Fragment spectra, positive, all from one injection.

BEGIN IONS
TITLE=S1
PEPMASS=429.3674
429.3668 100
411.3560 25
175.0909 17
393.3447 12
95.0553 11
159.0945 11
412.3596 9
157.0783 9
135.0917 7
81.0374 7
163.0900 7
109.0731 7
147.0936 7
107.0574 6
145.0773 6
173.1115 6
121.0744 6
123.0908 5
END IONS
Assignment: Precursor loses H2O to 411.3560, 2 H2O to 393.3447. Fragments with one fitting formula: 135.0917 C8H11N2+. No confident formula. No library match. RT = 6.1 min

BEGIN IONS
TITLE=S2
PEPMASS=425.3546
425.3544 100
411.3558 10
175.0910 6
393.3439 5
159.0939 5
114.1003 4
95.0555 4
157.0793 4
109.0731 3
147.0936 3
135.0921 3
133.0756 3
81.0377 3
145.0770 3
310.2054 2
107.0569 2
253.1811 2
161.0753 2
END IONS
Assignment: Fragments with one fitting formula: 135.0921 C8H11N2+, 133.0756 C8H9N2+. No confident formula. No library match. RT = 6.1 min

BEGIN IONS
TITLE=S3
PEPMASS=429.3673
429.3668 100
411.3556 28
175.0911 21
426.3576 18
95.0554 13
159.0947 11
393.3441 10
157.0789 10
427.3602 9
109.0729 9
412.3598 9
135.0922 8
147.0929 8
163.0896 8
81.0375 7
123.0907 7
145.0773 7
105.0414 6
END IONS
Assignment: Precursor loses H2O to 411.3556. Fragments with one fitting formula: 135.0922 C8H11N2+. No confident formula. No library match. RT = 6.1 min

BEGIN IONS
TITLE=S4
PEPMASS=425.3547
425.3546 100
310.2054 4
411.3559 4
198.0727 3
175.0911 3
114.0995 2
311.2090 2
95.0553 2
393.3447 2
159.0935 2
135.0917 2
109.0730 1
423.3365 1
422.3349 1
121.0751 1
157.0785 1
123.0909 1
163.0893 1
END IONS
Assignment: Fragments with one fitting formula: 135.0917 C8H11N2+. No confident formula. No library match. RT = 6.1 min

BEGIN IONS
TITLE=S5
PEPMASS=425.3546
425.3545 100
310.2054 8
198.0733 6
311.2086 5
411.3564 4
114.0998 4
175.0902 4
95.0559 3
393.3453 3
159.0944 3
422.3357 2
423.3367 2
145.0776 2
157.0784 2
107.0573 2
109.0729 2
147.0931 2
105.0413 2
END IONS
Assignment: No confident formula. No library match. RT = 6.1 min

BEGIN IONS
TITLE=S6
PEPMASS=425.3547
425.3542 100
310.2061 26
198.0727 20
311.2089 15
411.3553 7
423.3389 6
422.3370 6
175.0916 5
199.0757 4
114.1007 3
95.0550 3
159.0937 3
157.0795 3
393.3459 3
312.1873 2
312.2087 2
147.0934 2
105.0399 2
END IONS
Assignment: No confident formula. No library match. RT = 6.2 min

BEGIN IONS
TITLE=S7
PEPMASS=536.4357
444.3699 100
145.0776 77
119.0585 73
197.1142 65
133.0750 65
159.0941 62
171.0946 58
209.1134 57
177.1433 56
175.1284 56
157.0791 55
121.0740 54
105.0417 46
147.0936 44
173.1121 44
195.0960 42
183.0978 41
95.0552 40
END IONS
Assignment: No confident formula. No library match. RT = 6.2 min

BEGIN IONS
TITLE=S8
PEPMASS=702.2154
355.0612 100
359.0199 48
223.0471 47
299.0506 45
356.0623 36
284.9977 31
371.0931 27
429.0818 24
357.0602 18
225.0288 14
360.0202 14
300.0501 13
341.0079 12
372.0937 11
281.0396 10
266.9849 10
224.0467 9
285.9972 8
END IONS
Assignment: Formula candidates: C32H36N3O15+ 0.13. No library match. RT = 6.3 min

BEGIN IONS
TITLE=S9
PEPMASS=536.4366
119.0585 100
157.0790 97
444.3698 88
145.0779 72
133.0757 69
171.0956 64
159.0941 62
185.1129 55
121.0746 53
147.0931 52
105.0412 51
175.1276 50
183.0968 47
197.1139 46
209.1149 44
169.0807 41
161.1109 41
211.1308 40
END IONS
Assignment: Fragments with one fitting formula: 133.0757 C8H9N2+. No confident formula. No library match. RT = 6.3 min

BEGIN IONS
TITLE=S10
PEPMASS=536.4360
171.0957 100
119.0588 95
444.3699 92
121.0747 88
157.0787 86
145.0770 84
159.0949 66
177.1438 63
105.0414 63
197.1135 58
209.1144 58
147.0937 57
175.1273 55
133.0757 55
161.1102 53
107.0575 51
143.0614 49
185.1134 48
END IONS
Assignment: Fragments with one fitting formula: 133.0757 C8H9N2+. No confident formula. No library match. RT = 6.3 min

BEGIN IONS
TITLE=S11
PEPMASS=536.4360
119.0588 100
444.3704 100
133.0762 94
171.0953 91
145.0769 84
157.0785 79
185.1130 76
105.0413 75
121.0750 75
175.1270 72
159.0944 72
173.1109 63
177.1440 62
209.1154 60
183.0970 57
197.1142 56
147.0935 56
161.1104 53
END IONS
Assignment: Fragments with one fitting formula: 133.0762 C8H9N2+. No confident formula. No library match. RT = 6.3 min

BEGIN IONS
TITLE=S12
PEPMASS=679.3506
559.2689 100 C35H35N4O3+
633.3069 68 C38H41N4O5+ (C2H6O lost)
679.3494 45 C40H47N4O6+ precursor
560.2722 43
634.3095 30
587.2655 23 C38H37NO5+•
588.2664 10
561.2756 10
635.3127 7
577.2803 7 C35H37N4O4+
549.2870 6 C34H37N4O3+
593.2761 5 C35H37N4O5+ (C5H10O lost)
578.2810 4
473.2294 4
459.2121 3
503.2411 3
485.2310 2
589.2737 2
END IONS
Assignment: Ion formula probably C40H47N4O6+. RT = 6.3 min

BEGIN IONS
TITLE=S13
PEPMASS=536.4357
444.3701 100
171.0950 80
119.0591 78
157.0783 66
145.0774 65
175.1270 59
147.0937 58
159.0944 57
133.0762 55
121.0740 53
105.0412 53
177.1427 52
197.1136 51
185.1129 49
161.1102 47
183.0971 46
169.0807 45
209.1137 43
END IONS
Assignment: Fragments with one fitting formula: 133.0762 C8H9N2+. No confident formula. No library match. RT = 6.4 min

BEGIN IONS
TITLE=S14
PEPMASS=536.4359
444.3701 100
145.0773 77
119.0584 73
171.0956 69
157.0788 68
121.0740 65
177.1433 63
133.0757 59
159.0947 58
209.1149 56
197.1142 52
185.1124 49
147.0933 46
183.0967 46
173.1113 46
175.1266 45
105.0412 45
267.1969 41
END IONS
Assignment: Fragments with one fitting formula: 133.0757 C8H9N2+. No confident formula. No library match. RT = 6.4 min

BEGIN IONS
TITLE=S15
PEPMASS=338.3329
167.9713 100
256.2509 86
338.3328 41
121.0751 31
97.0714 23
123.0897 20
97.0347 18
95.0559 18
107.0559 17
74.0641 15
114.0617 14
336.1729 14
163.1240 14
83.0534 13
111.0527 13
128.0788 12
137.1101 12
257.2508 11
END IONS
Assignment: No confident formula. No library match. RT = 6.5 min

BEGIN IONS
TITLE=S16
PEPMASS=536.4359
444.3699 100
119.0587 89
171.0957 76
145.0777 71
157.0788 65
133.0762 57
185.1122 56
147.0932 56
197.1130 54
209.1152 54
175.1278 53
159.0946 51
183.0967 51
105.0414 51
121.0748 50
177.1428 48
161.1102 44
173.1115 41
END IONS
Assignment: Fragments with one fitting formula: 133.0762 C8H9N2+. No confident formula. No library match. RT = 6.5 min

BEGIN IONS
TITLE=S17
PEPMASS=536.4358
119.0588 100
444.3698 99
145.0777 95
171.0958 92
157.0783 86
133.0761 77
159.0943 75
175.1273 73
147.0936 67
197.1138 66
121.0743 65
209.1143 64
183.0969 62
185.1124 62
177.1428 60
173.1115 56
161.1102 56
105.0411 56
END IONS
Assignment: Fragments with one fitting formula: 133.0761 C8H9N2+. No confident formula. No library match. RT = 6.6 min

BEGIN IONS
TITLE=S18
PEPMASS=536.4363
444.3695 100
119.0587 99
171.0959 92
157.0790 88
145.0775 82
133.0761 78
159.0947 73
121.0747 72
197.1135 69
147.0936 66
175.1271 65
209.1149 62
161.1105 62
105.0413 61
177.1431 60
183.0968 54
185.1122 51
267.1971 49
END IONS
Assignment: Fragments with one fitting formula: 133.0761 C8H9N2+. No confident formula. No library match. RT = 6.6 min

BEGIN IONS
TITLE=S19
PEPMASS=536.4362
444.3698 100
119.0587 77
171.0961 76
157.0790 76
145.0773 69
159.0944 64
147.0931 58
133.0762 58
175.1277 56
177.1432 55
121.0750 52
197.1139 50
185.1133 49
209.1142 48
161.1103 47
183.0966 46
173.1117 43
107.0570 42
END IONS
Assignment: Fragments with one fitting formula: 133.0762 C8H9N2+. No confident formula. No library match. RT = 6.6 min

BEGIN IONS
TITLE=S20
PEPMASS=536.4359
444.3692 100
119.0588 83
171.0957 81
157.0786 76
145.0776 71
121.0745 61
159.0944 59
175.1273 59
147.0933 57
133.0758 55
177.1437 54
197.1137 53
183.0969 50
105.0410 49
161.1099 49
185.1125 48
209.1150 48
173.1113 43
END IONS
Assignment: Fragments with one fitting formula: 133.0758 C8H9N2+. No confident formula. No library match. RT = 6.7 min

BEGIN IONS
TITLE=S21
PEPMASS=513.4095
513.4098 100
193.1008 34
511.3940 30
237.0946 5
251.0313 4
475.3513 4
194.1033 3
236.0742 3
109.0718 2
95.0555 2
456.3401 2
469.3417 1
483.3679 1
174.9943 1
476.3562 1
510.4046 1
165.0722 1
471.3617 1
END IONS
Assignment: Formula candidates: C29H57N2O3S+ 0.61. The first would be C29H56N2O3S as [M+H]+. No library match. RT = 6.7 min

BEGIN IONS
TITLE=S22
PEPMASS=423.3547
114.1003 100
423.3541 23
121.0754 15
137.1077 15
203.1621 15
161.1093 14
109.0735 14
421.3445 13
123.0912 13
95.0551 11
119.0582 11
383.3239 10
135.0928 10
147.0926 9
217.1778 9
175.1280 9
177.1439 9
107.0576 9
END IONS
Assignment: Fragments with one fitting formula: 137.1077 C8H13N2+, 123.0912 C7H11N2+, 121.0754 C7H9N2+. No confident formula. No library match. RT = 6.7 min

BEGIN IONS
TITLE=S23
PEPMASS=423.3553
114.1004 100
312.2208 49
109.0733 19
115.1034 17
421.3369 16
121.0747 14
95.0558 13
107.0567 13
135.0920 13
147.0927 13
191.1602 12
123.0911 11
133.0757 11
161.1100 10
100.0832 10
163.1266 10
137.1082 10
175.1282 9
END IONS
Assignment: Fragments with one fitting formula: 135.0920 C8H11N2+, 133.0757 C8H9N2+, 123.0911 C7H11N2+. No confident formula. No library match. RT = 6.8 min

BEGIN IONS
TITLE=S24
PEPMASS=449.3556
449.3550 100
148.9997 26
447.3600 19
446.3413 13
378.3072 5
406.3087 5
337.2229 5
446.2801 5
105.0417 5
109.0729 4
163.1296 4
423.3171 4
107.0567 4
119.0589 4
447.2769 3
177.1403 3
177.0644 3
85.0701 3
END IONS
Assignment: No confident formula. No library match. RT = 6.8 min

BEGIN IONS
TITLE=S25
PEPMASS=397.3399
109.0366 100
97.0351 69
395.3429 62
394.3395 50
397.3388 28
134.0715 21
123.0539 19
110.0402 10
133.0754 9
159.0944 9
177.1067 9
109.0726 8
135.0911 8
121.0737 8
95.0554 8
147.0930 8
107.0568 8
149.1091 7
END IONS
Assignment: Fragments with one fitting formula: 135.0911 C8H11N2+, 134.0715 C7H8N3+, 133.0754 C8H9N2+. No confident formula. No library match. RT = 6.8 min

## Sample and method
Organism or sample type: Lyngbya sp.
Acquired on: impact HD
Latitude and longitude as deposited: 10.26 S, 150.77 E
Extract: dichloromethane-methanol (2:1)
Shrimp association: shrimp
Material: cyanobacterial biomass
Setting: Papua New Guinea
Study: Moorena bouillonii extracts
